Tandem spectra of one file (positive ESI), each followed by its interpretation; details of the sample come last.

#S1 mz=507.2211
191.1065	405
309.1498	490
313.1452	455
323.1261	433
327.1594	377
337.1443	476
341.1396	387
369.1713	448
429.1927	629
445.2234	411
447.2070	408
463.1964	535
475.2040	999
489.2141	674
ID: Ion formula probably C26H35O10+. A better scan would help confirm this. Elutes at 7.2 min.

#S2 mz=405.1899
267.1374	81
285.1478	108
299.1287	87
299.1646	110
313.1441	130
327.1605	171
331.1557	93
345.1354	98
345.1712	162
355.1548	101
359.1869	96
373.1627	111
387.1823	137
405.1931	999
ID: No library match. No formula scored well. Neutral losses: CH4O to 373.1627. Elutes at 7.2 min.

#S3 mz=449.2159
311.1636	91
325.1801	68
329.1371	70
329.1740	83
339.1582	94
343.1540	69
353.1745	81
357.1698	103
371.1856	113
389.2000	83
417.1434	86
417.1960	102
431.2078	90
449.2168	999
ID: Likely formula C24H32O8 ([M+H]+, ion C24H33O8+). Confidence 0.88. Elutes at 7.8 min.
Peak assignments: 449.2168 C24H33O8+ precursor; 353.1745 C22H25O4+ (loss of C2H8O4); 343.1540 C20H23O5+; 339.1582 C21H23O4+; 329.1740 C20H25O4+; 329.1371 C19H21O5+; 311.1636 C20H23O3+

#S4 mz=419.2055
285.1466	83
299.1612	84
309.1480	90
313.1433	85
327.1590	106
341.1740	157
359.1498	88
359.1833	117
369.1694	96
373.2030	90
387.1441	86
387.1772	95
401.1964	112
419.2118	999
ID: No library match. No formula scored well. Neutral losses: C2H4O2 to 359.1833. Elutes at 7.9 min.

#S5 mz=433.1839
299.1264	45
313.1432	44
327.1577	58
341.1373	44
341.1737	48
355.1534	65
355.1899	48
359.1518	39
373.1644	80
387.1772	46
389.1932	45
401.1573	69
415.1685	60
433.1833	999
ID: Likely formula C23H28O8 ([M+H]+, ion C23H29O8+). Confidence 0.73. Elutes at 7.2 min.
Peak assignments: 433.1833 C23H29O8+ precursor; 401.1573 C22H25O7+ (loss of CH4O); 389.1932 C22H29O6+ (loss of CO2); 387.1772 C22H27O6+ (loss of CH2O2); 373.1644 C21H25O6+ (loss of C2H4O2); 355.1899 C22H27O4+ (loss of CH2O4); 355.1534 C21H23O5+ (loss of C2H6O3); 341.1737 C21H25O4+ (loss of C2H4O4); 341.1373 C20H21O5+ (loss of C3H8O3); 327.1577 C20H23O4+; 313.1432 C19H21O4+; 299.1264 C18H19O4+

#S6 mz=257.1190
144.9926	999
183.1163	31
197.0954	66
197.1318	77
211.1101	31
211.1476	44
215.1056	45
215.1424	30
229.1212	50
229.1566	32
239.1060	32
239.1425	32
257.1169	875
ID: Reads as calcium adduct ion (CaC13H22ONa+). Confidence 0.74. Elutes at 7.8 min.

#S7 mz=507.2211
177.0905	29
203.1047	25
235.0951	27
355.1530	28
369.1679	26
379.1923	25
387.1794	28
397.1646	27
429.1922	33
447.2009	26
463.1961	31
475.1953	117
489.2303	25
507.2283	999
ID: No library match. No formula scored well. Neutral losses: CH4O to 475.1953. Elutes at 7.8 min.

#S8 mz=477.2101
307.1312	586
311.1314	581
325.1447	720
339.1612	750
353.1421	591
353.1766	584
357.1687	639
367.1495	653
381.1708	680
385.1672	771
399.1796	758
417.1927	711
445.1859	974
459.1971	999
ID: Ion formula C25H33O9+; adduct and structure open. A better scan would help confirm this. Elutes at 7.4 min.

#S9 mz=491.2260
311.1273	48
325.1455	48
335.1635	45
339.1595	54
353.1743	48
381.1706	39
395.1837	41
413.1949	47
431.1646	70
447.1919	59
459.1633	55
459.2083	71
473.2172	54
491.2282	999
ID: Ion formula probably C26H35O9+. Confidence 0.59. Elutes at 7.7 min.
Peak assignments: 491.2282 C26H35O9+ precursor; 413.1949 C24H29O6+ (loss of C2H6O3); 395.1837 C24H27O5+ (loss of C2H8O4); 353.1743 C22H25O4+; 311.1273 C19H19O4+

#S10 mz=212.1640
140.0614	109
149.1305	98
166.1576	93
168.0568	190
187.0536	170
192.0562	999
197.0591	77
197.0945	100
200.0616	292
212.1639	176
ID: Ion formula C12H22NO2+; adduct and structure open. A better scan would help confirm this. Elutes at 7.4 min.

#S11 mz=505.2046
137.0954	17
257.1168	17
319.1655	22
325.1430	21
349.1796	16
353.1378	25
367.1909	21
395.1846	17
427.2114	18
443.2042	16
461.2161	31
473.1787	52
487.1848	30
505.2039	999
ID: Ion formula probably C26H33O10+. A better scan would help confirm this. Confidence 0.68. Elutes at 7.3 min.
Peak assignments: 505.2039 C26H33O10+ precursor; 473.1787 C25H29O9+ (loss of CH4O); 461.2161 C25H33O8+ (loss of CO2); 443.2042 C25H31O7+ (loss of CH2O3); 427.2114 C25H31O6+ (loss of CH2O4); 395.1846 C24H27O5+; 353.1378 C21H21O5+; 349.1796 C23H25O3+; 325.1430 C20H21O4+; 257.1168 C16H17O3+; 137.0954 C9H13O+

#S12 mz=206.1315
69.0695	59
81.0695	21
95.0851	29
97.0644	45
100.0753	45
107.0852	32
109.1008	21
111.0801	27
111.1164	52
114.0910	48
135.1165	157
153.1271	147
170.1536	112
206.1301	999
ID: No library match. No formula scored well. Neutral losses: HCl to 170.1536. By mass alone: 170.1536 C10H20NO+, 153.1271 C10H17O+, 135.1165 C10H15+, 114.0910 C6H12NO+, 111.1164 C8H15+, 100.0753 C5H10NO+, 69.0695 C5H9+. Elutes at 7.6 min.

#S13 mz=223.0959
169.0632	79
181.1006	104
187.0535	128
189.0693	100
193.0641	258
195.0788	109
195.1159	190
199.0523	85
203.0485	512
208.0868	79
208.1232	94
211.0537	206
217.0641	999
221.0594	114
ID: Ion formula C12H15O4+; adduct and structure open. A better scan would help confirm this. Elutes at 7.9 min.

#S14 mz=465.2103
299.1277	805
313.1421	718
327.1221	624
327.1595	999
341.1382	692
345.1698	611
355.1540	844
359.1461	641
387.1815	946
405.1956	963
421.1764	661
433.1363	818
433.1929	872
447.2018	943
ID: Ion formula probably C24H33O9+. Elutes at 7.4 min.

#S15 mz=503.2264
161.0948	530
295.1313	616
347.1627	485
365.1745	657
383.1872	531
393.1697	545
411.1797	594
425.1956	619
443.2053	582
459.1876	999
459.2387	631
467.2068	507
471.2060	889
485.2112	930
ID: Ion formula probably C27H35O9+. Confidence 0.84. Elutes at 7.7 min.
Possible structures for C27H34O9 [M+H]+ (probability): COC(=O)CC1C(C)(C)C2OC34CC2C(=O)C1(C)C3(O)CCC1(C)C(c2ccoc2)OC(=O)CC14O (29%); Cyclocalamin, COC(=O)CC1OC(C)(C)C2C(=O)C(O)C3(C)C(CCC4(C)C(c5ccoc5)OC(=O)C5OC543)C12C (13%); COC(=O)C(O)C1C(C)(C)C2OC34CC2C(=O)C1(C)C3CCC1(C)C(c2ccoc2)OC(=O)CC14O (4%); other (54%)
Peak assignments: 443.2053 C25H31O7+ (loss of C2H4O2); 425.1956 C25H29O6+ (loss of C2H6O3); 411.1797 C24H27O6+ (loss of C3H8O3); 365.1745 C23H25O4+; 295.1313 C19H19O3+; 161.0948 C11H13O+

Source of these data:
Source given for the study: environmental samples
Instrument: Q Exactive
Setting: Station M, Pacific, deep water (>500 m)
Material: deep seawater dissolved organic matter
Study: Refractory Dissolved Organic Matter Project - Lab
